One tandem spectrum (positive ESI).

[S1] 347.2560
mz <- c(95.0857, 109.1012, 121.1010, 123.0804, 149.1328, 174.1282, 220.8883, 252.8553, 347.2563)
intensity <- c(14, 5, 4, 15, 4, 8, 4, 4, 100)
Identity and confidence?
By mass alone: 149.1328 C11H17+, 123.0804 C8H11O+, 121.1010 C9H13+, 109.1012 C8H13+, 95.0857 C7H11+. No confident formula. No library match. Observed at 655 s.

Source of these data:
Sample origin: Pseudo-nitzschia multiseries
Instrument: Q-Exactive
Sample: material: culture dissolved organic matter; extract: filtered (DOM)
Title: Pseudonitzschia Metabolomes
